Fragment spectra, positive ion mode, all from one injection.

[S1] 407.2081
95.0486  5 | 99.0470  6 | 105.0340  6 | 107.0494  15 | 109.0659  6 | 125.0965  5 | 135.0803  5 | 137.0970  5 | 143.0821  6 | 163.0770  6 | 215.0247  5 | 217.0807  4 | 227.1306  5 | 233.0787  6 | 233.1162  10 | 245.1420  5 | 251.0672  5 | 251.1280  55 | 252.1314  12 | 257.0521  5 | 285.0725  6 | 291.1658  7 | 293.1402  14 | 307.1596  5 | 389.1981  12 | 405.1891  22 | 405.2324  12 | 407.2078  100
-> Best ion formula, uncertain: C22H31O7+. A better scan would help confirm this. Estimated probability 0.83. Eluted at 251 s.
Annotated peaks: 95.0486 C6H7O+; 105.0340 C7H5O+; 107.0494 C7H7O+; 109.0659 C7H9O+; 125.0965 C8H13O+; 135.0803 C9H11O+; 137.0970 C9H13O+; 163.0770 C10H11O2+; 227.1306 C12H19O4+; 233.1162 C14H17O3+; 245.1420 C12H21O5+; 251.1280 C14H19O4+; 293.1402 C16H21O5+; 389.1981 C22H29O6+ loss of H2O; 407.2078 C22H31O7+ precursor

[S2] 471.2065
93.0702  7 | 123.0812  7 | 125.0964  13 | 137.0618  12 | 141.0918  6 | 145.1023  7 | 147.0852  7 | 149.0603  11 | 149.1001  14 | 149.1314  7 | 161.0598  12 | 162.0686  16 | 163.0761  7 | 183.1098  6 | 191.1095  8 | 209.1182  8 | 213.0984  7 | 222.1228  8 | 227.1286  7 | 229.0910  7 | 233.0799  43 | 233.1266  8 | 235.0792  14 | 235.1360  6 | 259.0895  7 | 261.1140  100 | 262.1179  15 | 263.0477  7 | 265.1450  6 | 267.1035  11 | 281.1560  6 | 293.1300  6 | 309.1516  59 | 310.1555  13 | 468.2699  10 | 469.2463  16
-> Best ion formula, uncertain: C26H31O8+. A better scan would help confirm this. Estimated probability 0.68. Eluted at 268 s.
Annotated peaks: 93.0702 C7H9+; 123.0812 C8H11O+; 125.0964 C8H13O+; 137.0618 C8H9O2+; 141.0918 C8H13O2+; 145.1023 C11H13+; 149.0603 C9H9O2+; 149.1314 C11H17+; 161.0598 C10H9O2+; 163.0761 C10H11O2+; 191.1095 C12H15O2+; 209.1182 C12H17O3+; 213.0984 C7H17O7+; 227.1286 C12H19O4+; 229.0910 C7H17O8+; 233.0799 C13H13O4+; 235.1360 C14H19O3+; 261.1140 C15H17O4+; 265.1450 C15H21O4+; 267.1035 C17H15O3+; 281.1560 C19H21O2+; 309.1516 C20H21O3+

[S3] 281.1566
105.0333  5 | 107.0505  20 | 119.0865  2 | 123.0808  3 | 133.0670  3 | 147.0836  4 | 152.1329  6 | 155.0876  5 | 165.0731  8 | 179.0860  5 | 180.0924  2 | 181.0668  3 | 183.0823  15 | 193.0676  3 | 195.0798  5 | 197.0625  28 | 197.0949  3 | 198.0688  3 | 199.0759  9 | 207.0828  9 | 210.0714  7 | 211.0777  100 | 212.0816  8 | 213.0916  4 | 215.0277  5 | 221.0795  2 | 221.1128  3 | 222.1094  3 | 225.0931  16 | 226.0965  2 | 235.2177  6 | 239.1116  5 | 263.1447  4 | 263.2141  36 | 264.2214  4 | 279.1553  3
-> Likely formula C19H20O2 ([M+H]+, ion C19H21O2+). Estimated probability 0.74. Eluted at 247 s.
Annotated peaks: 105.0333 C7H5O+; 107.0505 C7H7O+; 155.0876 C12H11+; 179.0860 C14H11+; 183.0823 C13H11O+ loss of C6H10O; 195.0798 C14H11O+ loss of C5H10O; 197.0625 C13H9O2+ loss of C6H12; 199.0759 C13H11O2+ loss of C6H10; 207.0828 C15H11O+ loss of C4H10O; 211.0777 C14H11O2+ loss of C5H10; 225.0931 C15H13O2+ loss of C4H8; 263.1447 C19H19O+ loss of H2O

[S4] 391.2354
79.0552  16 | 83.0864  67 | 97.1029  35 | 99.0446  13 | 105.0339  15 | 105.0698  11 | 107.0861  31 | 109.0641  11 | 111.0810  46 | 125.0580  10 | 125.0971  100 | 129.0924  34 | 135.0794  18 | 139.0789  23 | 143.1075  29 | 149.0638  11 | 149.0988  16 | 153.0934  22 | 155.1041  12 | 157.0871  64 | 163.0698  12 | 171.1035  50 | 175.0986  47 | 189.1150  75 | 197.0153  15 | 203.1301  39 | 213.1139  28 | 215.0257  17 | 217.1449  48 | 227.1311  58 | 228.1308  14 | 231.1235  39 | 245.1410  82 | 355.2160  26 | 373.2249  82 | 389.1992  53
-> Best ion formula, uncertain: C19H35O8+. Eluted at 267 s.
Annotated peaks: 79.0552 C6H7+; 83.0864 C6H11+; 97.1029 C7H13+; 99.0446 C5H7O2+; 105.0339 C7H5O+; 105.0698 C8H9+; 107.0861 C8H11+; 109.0641 C7H9O+; 111.0810 C7H11O+; 125.0971 C8H13O+; 129.0924 C7H13O2+; 135.0794 C9H11O+; 143.1075 C8H15O2+; 153.0934 C9H13O2+; 157.0871 C8H13O3+; 171.1035 C9H15O3+; 175.0986 C8H15O4+; 189.1150 C9H17O4+; 203.1301 C10H19O4+; 213.1139 C11H17O4+; 217.1449 C11H21O4+; 227.1311 C12H19O4+; 231.1235 C11H19O5+; 245.1410 C12H21O5+; 355.2160 C19H31O6+ loss of 2 H2O; 373.2249 C19H33O7+ loss of H2O

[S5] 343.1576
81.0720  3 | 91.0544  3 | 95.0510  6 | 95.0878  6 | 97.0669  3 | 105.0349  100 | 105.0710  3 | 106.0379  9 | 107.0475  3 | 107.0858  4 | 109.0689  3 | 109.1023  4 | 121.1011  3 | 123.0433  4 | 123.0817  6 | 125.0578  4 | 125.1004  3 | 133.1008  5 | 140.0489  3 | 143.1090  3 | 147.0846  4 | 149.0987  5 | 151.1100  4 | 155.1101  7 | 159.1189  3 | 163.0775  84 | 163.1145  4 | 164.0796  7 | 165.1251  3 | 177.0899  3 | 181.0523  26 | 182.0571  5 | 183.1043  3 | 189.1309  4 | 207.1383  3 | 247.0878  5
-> Tentatively Di(propylene glycol) dibenzoate, CC(COCC(C)OC(=O)c1ccccc1)OC(=O)c1ccccc1 or a related isomer (C20H22O5, [M+H]+). A better scan would help confirm this. Estimated probability 0.54. Eluted at 252 s.
Annotated peaks: 95.0510 C6H7O+; 105.0349 C7H5O+; 107.0858 C8H11+; 123.0433 C7H7O2+; 123.0817 C8H11O+; 133.1008 C10H13+; 163.0775 C10H11O2+; 181.0523 C9H9O4+
Structure candidates for C20H22O5 [M+H]+, most likely first: Di(propylene glycol) dibenzoate, CC(COCC(C)OC(=O)c1ccccc1)OC(=O)c1ccccc1, p=39%; 2-(2-benzoyloxypropoxy)propyl benzoate, CC(COC(=O)c1ccccc1)OCC(C)OC(=O)c1ccccc1, p=22%; 3-(3-benzoyloxypropoxy)propyl benzoate, O=C(OCCCOCCCOC(=O)c1ccccc1)c1ccccc1, p=12%; 3-(2-benzoyloxypropoxy)propyl benzoate, CC(COCCCOC(=O)c1ccccc1)OC(=O)c1ccccc1, p=3%; not listed, p=24%

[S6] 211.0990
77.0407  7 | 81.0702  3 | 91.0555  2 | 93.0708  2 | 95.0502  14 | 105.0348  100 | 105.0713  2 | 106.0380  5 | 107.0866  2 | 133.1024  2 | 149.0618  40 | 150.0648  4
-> Likely 2-(2-Hydroxyethoxy)ethyl benzoate, O=C(OCCOCCO)c1ccccc1 (C11H14O4, [M+H]+). Estimated probability 0.74. Eluted at 251 s.
Annotated peaks: 77.0407 C6H5+ phenyl; 95.0502 C6H7O+; 105.0348 C7H5O+ benzoyl; 149.0618 C9H9O2+ (*CCOC(=O)c1ccccc1)
Structure candidates for C11H14O4 [M+H]+, most likely first: 2-(2-Hydroxyethoxy)ethyl benzoate, O=C(OCCOCCO)c1ccccc1, p=74%; not listed, p=26%

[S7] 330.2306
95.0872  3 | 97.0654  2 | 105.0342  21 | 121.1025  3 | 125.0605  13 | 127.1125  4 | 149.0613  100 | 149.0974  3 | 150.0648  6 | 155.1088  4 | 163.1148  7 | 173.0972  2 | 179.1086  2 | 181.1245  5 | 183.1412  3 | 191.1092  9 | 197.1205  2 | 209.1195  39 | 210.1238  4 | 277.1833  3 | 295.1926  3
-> Likely formula C17H28O5 ([M+NH4]+, ion C17H32NO5+). A better scan would help confirm this. Estimated probability 0.75. Eluted at 260 s.
Annotated peaks: 105.0342 C7H5O+; 125.0605 C7H9O2+; 127.1125 C8H15O+; 149.0613 C9H9O2+; 181.1245 C11H17O2+

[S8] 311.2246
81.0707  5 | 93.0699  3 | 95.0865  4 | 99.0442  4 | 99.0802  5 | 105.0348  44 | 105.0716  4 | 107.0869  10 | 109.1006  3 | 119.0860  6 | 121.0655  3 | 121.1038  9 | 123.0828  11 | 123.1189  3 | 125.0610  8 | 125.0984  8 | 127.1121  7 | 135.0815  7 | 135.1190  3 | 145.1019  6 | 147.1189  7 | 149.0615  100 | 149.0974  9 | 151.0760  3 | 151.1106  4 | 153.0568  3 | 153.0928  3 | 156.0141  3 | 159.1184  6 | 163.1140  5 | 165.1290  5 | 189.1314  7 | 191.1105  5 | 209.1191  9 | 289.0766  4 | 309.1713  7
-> Best ion formula, uncertain: C18H31O4+. Estimated probability 0.72. Eluted at 263 s.
Annotated peaks: 81.0707 C6H9+; 99.0802 C6H11O+; 105.0348 C7H5O+; 107.0869 C8H11+; 119.0860 C9H11+; 125.0610 C7H9O2+; 125.0984 C8H13O+; 127.1121 C8H15O+; 135.0815 C9H11O+; 145.1019 C11H13+; 147.1189 C11H15+; 149.0615 C9H9O2+; 149.0974 C10H13O+; 151.1106 C10H15O+; 159.1184 C12H15+; 163.1140 C11H15O+; 165.1290 C11H17O+; 209.1191 C12H17O3+

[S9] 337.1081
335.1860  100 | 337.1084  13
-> Best ion formula, uncertain: C18H18NaO5+. A better scan would help confirm this. Much of the strong signal is not assigned to this ion. Eluted at 259 s.

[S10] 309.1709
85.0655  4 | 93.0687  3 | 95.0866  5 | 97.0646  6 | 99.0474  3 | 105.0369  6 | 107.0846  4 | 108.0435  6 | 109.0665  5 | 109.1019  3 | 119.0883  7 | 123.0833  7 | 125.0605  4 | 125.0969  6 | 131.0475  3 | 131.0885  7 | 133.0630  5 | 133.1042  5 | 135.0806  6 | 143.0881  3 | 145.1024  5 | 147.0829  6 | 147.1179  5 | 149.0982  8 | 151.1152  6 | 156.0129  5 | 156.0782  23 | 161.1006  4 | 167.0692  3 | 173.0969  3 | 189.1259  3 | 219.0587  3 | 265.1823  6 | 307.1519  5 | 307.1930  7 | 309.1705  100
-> Best ion formula, uncertain: C17H25O5+. Estimated probability 0.83. Eluted at 243 s.
Annotated peaks: 85.0655 C5H9O+; 93.0687 C7H9+; 95.0866 C7H11+; 97.0646 C6H9O+; 107.0846 C8H11+; 109.0665 C7H9O+; 109.1019 C8H13+; 125.0605 C7H9O2+; 125.0969 C8H13O+; 135.0806 C9H11O+; 145.1024 C11H13+; 147.0829 C10H11O+; 147.1179 C11H15+; 149.0982 C10H13O+; 167.0692 C9H11O3+; 173.0969 C12H13O+; 189.1259 C13H17O+; 265.1823 C16H25O3+ loss of CO2; 309.1705 C17H25O5+ precursor

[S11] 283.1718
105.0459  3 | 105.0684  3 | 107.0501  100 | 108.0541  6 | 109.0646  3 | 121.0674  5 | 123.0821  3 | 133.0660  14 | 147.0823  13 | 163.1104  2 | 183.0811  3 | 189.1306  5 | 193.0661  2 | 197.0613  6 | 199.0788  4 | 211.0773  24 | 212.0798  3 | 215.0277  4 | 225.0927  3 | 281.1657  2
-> Best ion formula, uncertain: C19H23O2+. A better scan would help confirm this. Estimated probability 0.71. Eluted at 246 s.
Annotated peaks: 107.0501 C7H7O+; 133.0660 C9H9O+; 147.0823 C10H11O+; 197.0613 C13H9O2+ loss of C6H14; 211.0773 C14H11O2+ loss of C5H12

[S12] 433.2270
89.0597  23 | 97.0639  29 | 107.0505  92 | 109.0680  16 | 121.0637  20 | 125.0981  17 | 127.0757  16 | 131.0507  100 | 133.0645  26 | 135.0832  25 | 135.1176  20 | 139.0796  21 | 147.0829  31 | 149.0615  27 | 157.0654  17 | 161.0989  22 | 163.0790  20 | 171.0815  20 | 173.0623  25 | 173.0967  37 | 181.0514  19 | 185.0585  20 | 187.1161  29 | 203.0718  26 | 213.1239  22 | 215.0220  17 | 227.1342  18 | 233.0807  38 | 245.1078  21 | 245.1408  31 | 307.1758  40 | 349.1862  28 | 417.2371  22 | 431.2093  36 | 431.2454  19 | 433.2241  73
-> Best ion formula, uncertain: C24H33O7+. A better scan would help confirm this. Estimated probability 0.71. Eluted at 247 s.
Annotated peaks: 97.0639 C6H9O+; 107.0505 C7H7O+; 121.0637 C8H9O+; 125.0981 C8H13O+; 127.0757 C7H11O2+; 131.0507 C9H7O+; 133.0645 C9H9O+; 135.1176 C10H15+; 147.0829 C10H11O+; 149.0615 C9H9O2+; 157.0654 C11H9O+; 171.0815 C12H11O+; 173.0623 C11H9O2+; 173.0967 C12H13O+; 181.0514 C9H9O4+; 185.0585 C12H9O2+; 203.0718 C12H11O3+; 233.0807 C13H13O4+; 245.1408 C12H21O5+; 307.1758 C14H27O7+; 433.2241 C24H33O7+ precursor

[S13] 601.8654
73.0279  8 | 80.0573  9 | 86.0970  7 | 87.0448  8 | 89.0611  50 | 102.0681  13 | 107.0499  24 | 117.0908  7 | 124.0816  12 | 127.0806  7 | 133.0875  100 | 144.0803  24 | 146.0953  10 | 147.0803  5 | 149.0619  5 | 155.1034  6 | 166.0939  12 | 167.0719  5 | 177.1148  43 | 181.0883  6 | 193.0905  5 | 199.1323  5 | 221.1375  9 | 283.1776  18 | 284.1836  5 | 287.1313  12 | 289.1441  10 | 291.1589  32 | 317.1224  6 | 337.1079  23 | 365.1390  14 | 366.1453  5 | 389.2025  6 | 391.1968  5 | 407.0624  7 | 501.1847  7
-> Low-mass fragments fit 89.0611 C4H9O2+, 87.0448 C4H7O2+, 86.0970 C5H12N+, 73.0279 C3H5O2+. Formula: undetermined. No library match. Eluted at 245 s.

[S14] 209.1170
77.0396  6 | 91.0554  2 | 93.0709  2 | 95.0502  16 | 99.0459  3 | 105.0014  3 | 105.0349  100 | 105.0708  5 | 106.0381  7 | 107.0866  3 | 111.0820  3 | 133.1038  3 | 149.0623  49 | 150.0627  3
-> Likely formula C12H16O3 ([M+H]+, ion C12H17O3+). A better scan would help confirm this. Estimated probability 0.93. Eluted at 241 s.
Annotated peaks: 77.0396 C6H5+; 95.0502 C6H7O+; 105.0349 C7H5O+; 105.0708 C8H9+
Structure candidates for C12H16O3 [M+H]+, most likely first: 2-propoxyethyl benzoate, CCCOCCOC(=O)c1ccccc1, p=30%; 2-propan-2-yloxyethyl benzoate, CC(C)OCCOC(=O)c1ccccc1, p=8%; not listed, p=62%

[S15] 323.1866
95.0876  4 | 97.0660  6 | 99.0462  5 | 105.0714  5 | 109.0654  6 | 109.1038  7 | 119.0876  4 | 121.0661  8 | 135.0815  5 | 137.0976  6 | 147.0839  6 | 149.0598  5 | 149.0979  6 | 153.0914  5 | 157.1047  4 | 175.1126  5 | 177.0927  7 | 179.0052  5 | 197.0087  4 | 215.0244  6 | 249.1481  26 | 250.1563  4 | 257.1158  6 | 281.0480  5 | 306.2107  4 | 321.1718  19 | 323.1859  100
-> Best ion formula, uncertain: C18H27O5+. A better scan would help confirm this. Estimated probability 0.74. Eluted at 248 s.
Annotated peaks: 95.0876 C7H11+; 97.0660 C6H9O+; 99.0462 C5H7O2+; 105.0714 C8H9+; 109.0654 C7H9O+; 119.0876 C9H11+; 121.0661 C8H9O+; 135.0815 C9H11O+; 137.0976 C9H13O+; 149.0598 C9H9O2+; 149.0979 C10H13O+; 153.0914 C9H13O2+; 175.1126 C12H15O+; 177.0927 C11H13O2+; 249.1481 C15H21O3+ loss of C3H6O2; 257.1158 C16H17O3+ loss of C2H10O2; 323.1859 C18H27O5+ precursor

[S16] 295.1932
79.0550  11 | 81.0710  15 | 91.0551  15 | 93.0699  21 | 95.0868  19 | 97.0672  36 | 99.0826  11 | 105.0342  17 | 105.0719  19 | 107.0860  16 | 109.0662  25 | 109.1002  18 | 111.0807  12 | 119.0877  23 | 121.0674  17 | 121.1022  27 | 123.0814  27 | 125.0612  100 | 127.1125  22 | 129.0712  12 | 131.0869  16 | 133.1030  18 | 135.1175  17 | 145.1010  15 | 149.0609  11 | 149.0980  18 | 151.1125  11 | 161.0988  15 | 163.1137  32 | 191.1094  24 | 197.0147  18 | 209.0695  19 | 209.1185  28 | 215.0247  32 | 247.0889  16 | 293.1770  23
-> Best ion formula, uncertain: C17H27O4+. Estimated probability 0.63. Eluted at 256 s.
Annotated peaks: 79.0550 C6H7+; 81.0710 C6H9+; 91.0551 C7H7+; 93.0699 C7H9+; 95.0868 C7H11+; 99.0826 C6H11O+; 105.0342 C7H5O+; 105.0719 C8H9+; 107.0860 C8H11+; 109.0662 C7H9O+; 109.1002 C8H13+; 111.0807 C7H11O+; 119.0877 C9H11+; 121.1022 C9H13+; 123.0814 C8H11O+; 125.0612 C7H9O2+; 127.1125 C8H15O+; 129.0712 C10H9+; 131.0869 C10H11+; 133.1030 C10H13+; 135.1175 C10H15+; 145.1010 C11H13+; 149.0609 C9H9O2+; 149.0980 C10H13O+; 151.1125 C10H15O+; 163.1137 C11H15O+; 191.1094 C12H15O2+; 209.1185 C12H17O3+ loss of C5H10O

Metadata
Source: Homo sapiens
MS platform: maXis
Preparation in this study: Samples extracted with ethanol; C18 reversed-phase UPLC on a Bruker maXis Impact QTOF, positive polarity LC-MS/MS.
Material: oral cavity swab
Clinical group: healthy late preterm infant
Method: C18 RP-UPLC maXis Impact positive mode
